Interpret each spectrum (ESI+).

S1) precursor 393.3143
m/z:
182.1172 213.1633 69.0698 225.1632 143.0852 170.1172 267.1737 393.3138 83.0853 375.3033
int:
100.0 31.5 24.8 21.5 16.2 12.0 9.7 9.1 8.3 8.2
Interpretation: The ion is C28H41O+. A better scan would help confirm this. Some main peaks are unassigned, so the spectrum may be mixed. RT 499 s.

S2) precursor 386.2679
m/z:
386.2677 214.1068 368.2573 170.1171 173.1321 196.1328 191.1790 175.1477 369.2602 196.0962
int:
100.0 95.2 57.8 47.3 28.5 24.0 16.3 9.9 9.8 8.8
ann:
[C24H36NO3+ (precursor)] - [C24H34NO2+ (loss of H2O)] [C9H16NO2+] [C13H17+] [C11H18NO2+] [C14H23+] [C13H19+] - [C10H14NO3+]
Interpretation: Ion C24H36NO3+, likely [M+H]+ of C24H35NO3; structure open. Estimated probability 0.92. RT 507 s.

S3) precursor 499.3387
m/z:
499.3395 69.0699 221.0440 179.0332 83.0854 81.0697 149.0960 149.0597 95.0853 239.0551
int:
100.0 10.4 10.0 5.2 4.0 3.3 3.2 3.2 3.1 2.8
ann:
[C29H48NaO5+ (precursor)] [C5H9+] - [C9H7O4+] [C6H11+] [C6H9+] [C10H13O+] [C9H9O2+] [C7H11+] -
Interpretation: Best ion formula, uncertain: C29H48NaO5+. A better scan would help confirm this. Estimated probability 0.72. RT 518 s.

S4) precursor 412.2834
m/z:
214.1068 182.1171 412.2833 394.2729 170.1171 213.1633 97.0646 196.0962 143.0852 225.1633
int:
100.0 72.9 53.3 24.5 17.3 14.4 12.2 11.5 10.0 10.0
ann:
- [C10H16NO2+] [C26H38NO3+ (precursor)] [C26H36NO2+ (loss of H2O)] [C9H16NO2+] [C16H21+] [C6H9O+] [C10H14NO3+] [C11H11+] [C17H21+]
Interpretation: The ion is C26H38NO3+. Class: Prenol lipids. Estimated probability 0.99. RT 504 s.

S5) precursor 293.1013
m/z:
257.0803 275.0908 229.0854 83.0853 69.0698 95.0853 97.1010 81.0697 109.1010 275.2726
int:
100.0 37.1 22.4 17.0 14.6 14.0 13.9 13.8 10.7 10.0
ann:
[C15H13O4+ (loss of 2 H2O)] [C15H15O5+ (loss of H2O)] [C14H13O3+ (loss of CH2O2 + H2O)] [C6H11+] [C5H9+] [C7H11+] [C7H13+] [C6H9+] [C8H13+] -
Interpretation: Tentatively Altenuene, COc1cc(O)c2c(c1)C1=CC(O)C(O)CC1(C)OC2=O or a related isomer (C15H16O6, [M+H]+). Estimated probability 0.62. RT 517 s.
Possible structures for C15H16O6 [M+H]+ (probability): Altenuene, COc1cc(O)c2c(c1)C1=CC(O)C(O)CC1(C)OC2=O 48%; not listed 52%

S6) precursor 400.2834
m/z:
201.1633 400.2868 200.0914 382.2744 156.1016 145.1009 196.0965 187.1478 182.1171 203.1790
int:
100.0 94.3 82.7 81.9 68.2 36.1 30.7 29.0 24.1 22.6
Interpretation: Low-mass fragments fit 156.1016 C8H14NO2+, 145.1009 C11H13+. No formula scored well. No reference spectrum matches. RT 510 s.

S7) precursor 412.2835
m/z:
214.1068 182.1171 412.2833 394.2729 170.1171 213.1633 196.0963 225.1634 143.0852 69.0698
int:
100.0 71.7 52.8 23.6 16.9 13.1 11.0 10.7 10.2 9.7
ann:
- [C10H16NO2+] [C26H38NO3+ (precursor)] [C26H36NO2+ (loss of H2O)] [C9H16NO2+] [C16H21+] [C10H14NO3+] [C17H21+] [C11H11+] [C5H9+]
Interpretation: The ion is C26H38NO3+. Class: Prenol lipids. Estimated probability 0.99. RT 514 s.

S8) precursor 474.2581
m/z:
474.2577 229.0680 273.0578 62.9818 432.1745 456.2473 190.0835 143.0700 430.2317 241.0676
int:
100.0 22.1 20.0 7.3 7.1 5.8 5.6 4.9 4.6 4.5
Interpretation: Best ion formula, uncertain: C21H42NNaO7P+. This spectrum alone may not be enough to confirm it. RT 520 s.

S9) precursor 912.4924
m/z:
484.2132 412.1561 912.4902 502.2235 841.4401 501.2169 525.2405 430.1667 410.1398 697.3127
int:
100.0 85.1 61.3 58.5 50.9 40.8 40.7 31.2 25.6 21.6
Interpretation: No formula scored well. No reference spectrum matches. RT 519 s.

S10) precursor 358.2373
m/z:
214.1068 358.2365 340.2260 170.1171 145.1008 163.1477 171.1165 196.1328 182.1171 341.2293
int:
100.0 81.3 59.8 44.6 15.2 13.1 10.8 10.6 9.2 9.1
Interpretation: Losses from the precursor: H2O to 340.2260. Low-mass fragments fit 171.1165 C13H15+, 170.1171 C9H16NO2+, 163.1477 C12H19+, 145.1008 C11H13+. No formula scored well. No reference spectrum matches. RT 499 s.

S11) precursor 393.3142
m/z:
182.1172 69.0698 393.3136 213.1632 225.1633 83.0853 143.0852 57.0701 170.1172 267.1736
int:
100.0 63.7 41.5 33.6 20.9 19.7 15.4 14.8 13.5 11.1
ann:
- [C5H9+] [C28H41O+ (precursor)] [C16H21+] [C17H21+] [C6H11+] [C11H11+] [C4H9+] - [C19H23O+]
Interpretation: The ion is C28H41O+. A better scan would help confirm this. Estimated probability 0.95. RT 510 s.

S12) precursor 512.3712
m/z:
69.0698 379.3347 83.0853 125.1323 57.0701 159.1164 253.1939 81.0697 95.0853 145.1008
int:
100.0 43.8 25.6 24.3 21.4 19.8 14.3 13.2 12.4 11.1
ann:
[C5H9+] [C28H43+] [C6H11+] [C9H17+] [C4H9+] [C12H15+] [C19H25+] [C6H9+] [C7H11+] [C11H13+]
Interpretation: Best ion formula, uncertain: C32H50NO4+. Estimated probability 0.60. RT 497 s.

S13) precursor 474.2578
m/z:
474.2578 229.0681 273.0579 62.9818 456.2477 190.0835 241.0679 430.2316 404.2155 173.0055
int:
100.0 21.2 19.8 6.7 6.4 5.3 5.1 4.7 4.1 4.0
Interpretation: Losses from the precursor: H2O to 456.2477. No formula scored well. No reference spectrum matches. RT 498 s.

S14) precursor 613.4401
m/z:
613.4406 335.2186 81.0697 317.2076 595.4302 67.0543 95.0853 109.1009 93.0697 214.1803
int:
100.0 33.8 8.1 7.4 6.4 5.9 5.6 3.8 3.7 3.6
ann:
[C33H61N2O8+ (precursor)] - [C6H9+] [C15H29N2O5+] [C33H59N2O7+ (loss of H2O)] [C5H7+] [C7H11+] [C8H13+] [C7H9+] [C12H24NO2+]
Interpretation: Best ion formula, uncertain: C33H61N2O8+. A better scan would help confirm this. Estimated probability 0.73. RT 519 s.

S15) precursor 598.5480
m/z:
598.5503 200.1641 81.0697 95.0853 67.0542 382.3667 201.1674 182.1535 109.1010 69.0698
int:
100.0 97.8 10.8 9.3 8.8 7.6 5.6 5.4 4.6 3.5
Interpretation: Low-mass fragments fit 95.0853 C7H11+, 81.0697 C6H9+, 67.0542 C5H7+. No formula scored well. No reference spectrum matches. RT 497 s.

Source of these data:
Source: Alternaria
Mass spectrometer: Q Exactive
Study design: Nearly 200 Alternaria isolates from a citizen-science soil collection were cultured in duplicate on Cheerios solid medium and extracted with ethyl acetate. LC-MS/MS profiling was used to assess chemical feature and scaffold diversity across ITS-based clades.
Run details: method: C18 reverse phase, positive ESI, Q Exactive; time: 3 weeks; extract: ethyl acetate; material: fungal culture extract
Study: Chemical and Genetic Fungal Diversity
Keywords: LCMS, ALTERNARIA
